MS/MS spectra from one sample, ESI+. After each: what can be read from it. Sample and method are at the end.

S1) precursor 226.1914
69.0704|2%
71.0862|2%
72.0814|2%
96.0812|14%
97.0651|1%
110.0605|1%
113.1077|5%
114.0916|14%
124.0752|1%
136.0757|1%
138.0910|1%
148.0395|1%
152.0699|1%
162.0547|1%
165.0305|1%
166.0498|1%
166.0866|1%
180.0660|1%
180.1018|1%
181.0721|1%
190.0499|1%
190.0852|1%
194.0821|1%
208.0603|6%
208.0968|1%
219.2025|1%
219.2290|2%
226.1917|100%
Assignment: Ion C12H24N3O+, likely [M+H]+ of C12H23N3O; structure open. A better scan would help confirm this. Retention time: 91 s.
Peak assignments: 69.0704 = C5H9+ | 71.0862 = C5H11+ | 72.0814 = C4H10N+ | 96.0812 = C6H10N+ | 97.0651 = C6H9O+ | 110.0605 = C6H8NO+ | 113.1077 = C6H13N2+ | 114.0916 = C6H12NO+ | 124.0752 = C7H10NO+ | 138.0910 = C8H12NO+ | 226.1917 = C12H24N3O+ precursor

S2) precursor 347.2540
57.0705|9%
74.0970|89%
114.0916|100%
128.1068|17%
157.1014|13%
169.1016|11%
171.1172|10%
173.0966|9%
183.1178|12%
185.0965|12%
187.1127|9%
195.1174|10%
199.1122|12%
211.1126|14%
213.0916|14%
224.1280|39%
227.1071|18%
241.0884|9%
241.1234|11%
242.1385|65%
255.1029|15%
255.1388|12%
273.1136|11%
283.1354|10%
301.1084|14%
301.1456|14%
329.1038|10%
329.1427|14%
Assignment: By mass alone: 128.1068 C7H14NO+, 114.0916 C6H12NO+, 74.0970 C4H12N+. Ranked ion formulas (unconfirmed): C17H35N2O5+ 0.33. Retention time: 211 s.

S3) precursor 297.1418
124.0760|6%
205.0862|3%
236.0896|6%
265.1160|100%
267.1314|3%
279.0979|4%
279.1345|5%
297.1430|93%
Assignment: Losses from the precursor: CH4O to 265.1160. By mass alone: 124.0760 C7H10NO+. Ranked ion formulas (unconfirmed): C12H22N2NaO5+ 0.18. Retention time: 110 s.

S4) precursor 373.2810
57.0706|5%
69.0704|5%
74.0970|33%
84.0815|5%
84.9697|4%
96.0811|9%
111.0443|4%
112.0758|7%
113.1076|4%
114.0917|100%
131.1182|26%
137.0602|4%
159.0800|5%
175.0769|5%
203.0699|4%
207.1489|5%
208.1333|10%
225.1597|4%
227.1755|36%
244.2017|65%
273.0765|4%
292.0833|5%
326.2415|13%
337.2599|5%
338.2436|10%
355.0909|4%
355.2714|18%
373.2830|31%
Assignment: Ion C18H37N4O4+, likely [M+H]+ of C18H36N4O4; structure open. Retention time: 90 s.
Peak assignments: 57.0706 = C4H9+ | 69.0704 = C5H9+ | 74.0970 = C4H12N+ | 84.0815 = C5H10N+ | 96.0811 = C6H10N+ | 112.0758 = C6H10NO+ | 114.0917 = C6H12NO+ | 131.1182 = C6H15N2O+ | 137.0602 = C8H9O2+ | 159.0800 = C11H11O+ | 203.0699 = C12H11O3+ | 225.1597 = C12H21N2O2+ | 227.1755 = C12H23N2O2+ | 244.2017 = C12H26N3O2+ | 337.2599 = C18H33N4O2+ | 338.2436 = C18H32N3O3+ | 355.2714 = C18H35N4O3+ | 373.2830 = C18H37N4O4+ precursor

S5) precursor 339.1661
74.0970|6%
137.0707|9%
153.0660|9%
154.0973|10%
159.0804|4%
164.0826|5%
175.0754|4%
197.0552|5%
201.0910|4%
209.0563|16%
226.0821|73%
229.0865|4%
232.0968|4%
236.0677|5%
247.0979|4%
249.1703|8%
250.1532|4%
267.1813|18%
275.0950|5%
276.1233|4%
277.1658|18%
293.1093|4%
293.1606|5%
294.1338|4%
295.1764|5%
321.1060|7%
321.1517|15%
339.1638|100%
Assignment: Ranked ion formulas (unconfirmed): C15H23N4O5+ 0.86. The first would be C15H22N4O5 as [M+H]+. Under C15H23N4O5+: fragments: 295.1764 C14H23N4O3+, 293.1606 C14H21N4O3+, 277.1658 C14H21N4O2+, 267.1813 C13H23N4O2+, 236.0677 C10H10N3O4+, 232.0968 C13H14NO3+, 226.0821 C9H12N3O4+, 209.0563 C9H9N2O4+, 201.0910 C13H13O2+, 197.0552 C8H9N2O4+, 175.0754 C11H11O2+, 164.0826 C8H10N3O+, 159.0804 C11H11O+, 154.0973 C7H12N3O+, 153.0660 C7H9N2O2+, 137.0707 C7H9N2O+, 74.0970 C4H12N+. Retention time: 126 s.

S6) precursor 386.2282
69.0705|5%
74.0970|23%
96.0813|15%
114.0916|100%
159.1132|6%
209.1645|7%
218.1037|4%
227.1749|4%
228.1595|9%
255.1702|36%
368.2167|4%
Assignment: Ion C18H32N3O6+, likely [M+H]+ of C18H31N3O6; structure open. Retention time: 209 s.
Peak assignments: 69.0705 = C5H9+ | 74.0970 = C4H12N+ | 96.0813 = C6H10N+ | 114.0916 = C6H12NO+ | 159.1132 = C7H15N2O2+ | 209.1645 = C12H21N2O+ | 218.1037 = C9H16NO5+ | 228.1595 = C12H22NO3+ | 255.1702 = C13H23N2O3+

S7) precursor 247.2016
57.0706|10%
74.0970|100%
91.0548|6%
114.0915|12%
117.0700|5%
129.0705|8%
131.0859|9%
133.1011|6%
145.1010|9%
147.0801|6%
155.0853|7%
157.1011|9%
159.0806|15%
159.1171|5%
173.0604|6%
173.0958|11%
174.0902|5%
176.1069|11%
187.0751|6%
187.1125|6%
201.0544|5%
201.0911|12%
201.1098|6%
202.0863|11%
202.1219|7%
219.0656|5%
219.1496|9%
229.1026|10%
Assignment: By mass alone: 114.0915 C6H12NO+, 74.0970 C4H12N+. Ranked ion formulas (unconfirmed): C12H27N2O3+ 0.18. Retention time: 125 s.

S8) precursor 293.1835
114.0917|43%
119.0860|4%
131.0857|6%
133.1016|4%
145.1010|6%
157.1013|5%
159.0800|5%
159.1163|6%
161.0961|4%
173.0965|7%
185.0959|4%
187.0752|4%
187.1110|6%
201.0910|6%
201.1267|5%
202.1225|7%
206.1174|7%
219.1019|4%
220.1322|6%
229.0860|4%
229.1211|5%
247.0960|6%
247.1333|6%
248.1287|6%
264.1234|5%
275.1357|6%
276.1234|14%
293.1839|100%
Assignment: By mass alone: 114.0917 C6H12NO+. Retention time: 215 s.

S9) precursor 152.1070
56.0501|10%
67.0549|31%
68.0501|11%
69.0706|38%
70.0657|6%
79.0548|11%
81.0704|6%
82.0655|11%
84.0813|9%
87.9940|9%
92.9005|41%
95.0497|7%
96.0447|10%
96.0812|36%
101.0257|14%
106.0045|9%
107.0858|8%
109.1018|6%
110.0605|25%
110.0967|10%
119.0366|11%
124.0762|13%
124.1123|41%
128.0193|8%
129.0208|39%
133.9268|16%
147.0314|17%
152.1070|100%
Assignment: Composition C9H14NO+; not identified further. Retention time: 160 s.
Peak assignments: 56.0501 = C3H6N+ | 67.0549 = C5H7+ | 68.0501 = C4H6N+ | 69.0706 = C5H9+ | 70.0657 = C4H8N+ | 79.0548 = C6H7+ | 81.0704 = C6H9+ | 82.0655 = C5H8N+ | 84.0813 = C5H10N+ | 95.0497 = C6H7O+ | 96.0447 = C5H6NO+ | 96.0812 = C6H10N+ | 107.0858 = C8H11+ | 109.1018 = C8H13+ | 110.0605 = C6H8NO+ | 110.0967 = C7H12N+ | 124.0762 = C7H10NO+ | 124.1123 = C8H14N+ | 152.1070 = C9H14NO+ precursor

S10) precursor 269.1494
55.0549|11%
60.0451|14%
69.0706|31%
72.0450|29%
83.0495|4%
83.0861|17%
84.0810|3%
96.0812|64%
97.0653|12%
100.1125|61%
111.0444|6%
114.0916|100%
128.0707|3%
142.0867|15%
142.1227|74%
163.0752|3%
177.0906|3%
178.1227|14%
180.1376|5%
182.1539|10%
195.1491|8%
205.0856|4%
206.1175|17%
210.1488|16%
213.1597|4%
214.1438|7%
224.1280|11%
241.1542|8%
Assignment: Ion formula probably C13H21N2O4+. Retention time: 184 s.
Peak assignments: 55.0549 = C4H7+ | 60.0451 = C2H6NO+ | 69.0706 = C5H9+ | 72.0450 = C3H6NO+ | 83.0861 = C6H11+ | 96.0812 = C6H10N+ | 97.0653 = C6H9O+ | 100.1125 = C6H14N+ | 111.0444 = C6H7O2+ | 114.0916 = C6H12NO+ | 142.0867 = C7H12NO2+ | 142.1227 = C8H16NO+ | 178.1227 = C11H16NO+ | 182.1539 = C11H20NO+ | 195.1491 = C11H19N2O+ | 205.0856 = C12H13O3+ | 206.1175 = C12H16NO2+ | 210.1488 = C12H20NO2+ | 214.1438 = C11H20NO3+ | 224.1280 = C12H18NO3+

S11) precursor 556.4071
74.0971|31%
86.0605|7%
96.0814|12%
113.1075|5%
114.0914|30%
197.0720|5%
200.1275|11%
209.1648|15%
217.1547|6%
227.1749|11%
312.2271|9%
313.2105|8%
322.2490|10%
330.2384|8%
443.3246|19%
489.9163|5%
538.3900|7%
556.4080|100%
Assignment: By mass alone: 114.0914 C6H12NO+, 113.1075 C6H13N2+, 96.0814 C6H10N+, 86.0605 C4H8NO+. Retention time: 172 s.

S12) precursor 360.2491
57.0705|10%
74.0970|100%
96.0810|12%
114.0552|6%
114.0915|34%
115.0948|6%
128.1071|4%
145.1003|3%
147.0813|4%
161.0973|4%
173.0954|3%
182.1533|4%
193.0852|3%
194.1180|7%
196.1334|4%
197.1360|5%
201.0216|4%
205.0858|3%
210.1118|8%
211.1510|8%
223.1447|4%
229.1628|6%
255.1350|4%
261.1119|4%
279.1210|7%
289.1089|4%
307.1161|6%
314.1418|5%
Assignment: By mass alone: 114.0915 C6H12NO+, 114.0552 C5H8NO2+, 96.0810 C6H10N+, 74.0970 C4H12N+, 57.0705 C4H9+. Ranked ion formulas (unconfirmed): C17H34N3O5+ 0.29. Retention time: 212 s.

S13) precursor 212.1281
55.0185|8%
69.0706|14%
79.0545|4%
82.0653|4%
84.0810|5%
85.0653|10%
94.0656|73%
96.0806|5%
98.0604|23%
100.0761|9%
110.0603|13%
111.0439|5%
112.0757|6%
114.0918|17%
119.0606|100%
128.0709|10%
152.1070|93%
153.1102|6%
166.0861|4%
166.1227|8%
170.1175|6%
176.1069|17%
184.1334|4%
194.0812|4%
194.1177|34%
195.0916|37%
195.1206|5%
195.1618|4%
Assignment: Composition C11H18NO3+; not identified further. Retention time: 162 s.
Peak assignments: 55.0185 = C3H3O+ | 69.0706 = C5H9+ | 79.0545 = C6H7+ | 84.0810 = C5H10N+ | 85.0653 = C5H9O+ | 94.0656 = C6H8N+ | 96.0806 = C6H10N+ | 98.0604 = C5H8NO+ | 100.0761 = C5H10NO+ | 110.0603 = C6H8NO+ | 111.0439 = C6H7O2+ | 112.0757 = C6H10NO+ | 114.0918 = C6H12NO+ | 128.0709 = C6H10NO2+ | 152.1070 = C9H14NO+ | 166.0861 = C9H12NO2+ | 166.1227 = C10H16NO+ | 170.1175 = C9H16NO2+ | 176.1069 = C11H14NO+ | 194.1177 = C11H16NO2+

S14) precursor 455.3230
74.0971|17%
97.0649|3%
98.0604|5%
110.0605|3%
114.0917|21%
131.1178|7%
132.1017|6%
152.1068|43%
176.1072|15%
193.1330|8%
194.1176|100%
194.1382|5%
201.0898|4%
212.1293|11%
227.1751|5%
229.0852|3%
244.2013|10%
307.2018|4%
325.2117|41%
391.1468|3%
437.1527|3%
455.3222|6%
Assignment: By mass alone: 132.1017 C6H14NO2+, 131.1178 C6H15N2O+, 114.0917 C6H12NO+, 98.0604 C5H8NO+, 74.0971 C4H12N+. Retention time: 161 s.

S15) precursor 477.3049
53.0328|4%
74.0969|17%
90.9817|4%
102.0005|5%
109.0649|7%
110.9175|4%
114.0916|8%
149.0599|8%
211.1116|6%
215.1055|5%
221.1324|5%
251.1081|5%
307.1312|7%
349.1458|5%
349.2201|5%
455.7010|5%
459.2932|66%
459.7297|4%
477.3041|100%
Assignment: By mass alone: 114.0916 C6H12NO+, 109.0649 C7H9O+, 74.0969 C4H12N+. Retention time: 210 s.

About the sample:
Source given for the study: environmental samples
Instrument: Q Exactive
Run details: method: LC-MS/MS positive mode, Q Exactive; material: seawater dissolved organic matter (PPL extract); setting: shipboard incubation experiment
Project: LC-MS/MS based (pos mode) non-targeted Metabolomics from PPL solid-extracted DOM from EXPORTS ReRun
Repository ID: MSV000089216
